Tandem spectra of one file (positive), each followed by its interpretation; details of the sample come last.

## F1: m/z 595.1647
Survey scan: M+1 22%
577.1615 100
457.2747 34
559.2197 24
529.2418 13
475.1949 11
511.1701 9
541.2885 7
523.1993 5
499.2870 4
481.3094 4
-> Best ion formula, uncertain: C27H31O15+. This scan alone may not settle the call. It comes off at 34.0 min. CE 35.

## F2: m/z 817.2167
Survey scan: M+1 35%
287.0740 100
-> Best ion formula, uncertain: C38H41O20+. This scan alone may not settle the call. It comes off at 36.2 min. CE 35.

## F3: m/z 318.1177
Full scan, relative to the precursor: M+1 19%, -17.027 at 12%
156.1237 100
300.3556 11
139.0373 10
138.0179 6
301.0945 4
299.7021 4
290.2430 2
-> Low-mass fragments fit 156.1237 C6H14N5+, 138.0179 C6H4NO3+. Formula candidates: C7H21N5O7P+ (57% of fragment height). It comes off at 34.7 min. CE 35.

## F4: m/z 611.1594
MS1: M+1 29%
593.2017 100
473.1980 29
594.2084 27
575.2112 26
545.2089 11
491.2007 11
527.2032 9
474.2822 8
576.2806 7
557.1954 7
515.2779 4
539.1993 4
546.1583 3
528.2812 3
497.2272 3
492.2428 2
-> Best ion formula, uncertain: C27H31O16+. This scan alone may not settle the call. Some main peaks are unassigned, so the spectrum may be mixed. It comes off at 35.0 min. CE 35.

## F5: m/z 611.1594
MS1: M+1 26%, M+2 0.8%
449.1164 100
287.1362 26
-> Composition C27H31O16+; not identified further. This scan alone may not settle the call. It comes off at 36.1 min. CE 35.

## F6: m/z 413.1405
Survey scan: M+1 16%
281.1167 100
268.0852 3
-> Best ion formula, uncertain: C15H21N6O8+. This scan alone may not settle the call. It comes off at 32.5 min. CE 35.

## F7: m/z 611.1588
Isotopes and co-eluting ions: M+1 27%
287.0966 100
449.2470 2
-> Best ion formula, uncertain: C27H31O16+. This scan alone may not settle the call. Confidence 0.88. It comes off at 32.5 min. CE 35.

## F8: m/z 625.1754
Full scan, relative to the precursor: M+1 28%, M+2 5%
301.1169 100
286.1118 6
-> Best ion formula, uncertain: C28H33O16+. This scan alone may not settle the call. Some main peaks are unassigned, so the spectrum may be mixed. It comes off at 34.3 min. CE 35.

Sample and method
Listed for the study as a whole: Petroselinum crispum, blank sample
Instrument: LTQ-FT (Thermo Fisher Scientific)
Sample: treatment: cultivation shelf grown, 34S labeled; cultivar: Paramount; tissue: shoot
Title: LC-MS analysis of parsley
Repository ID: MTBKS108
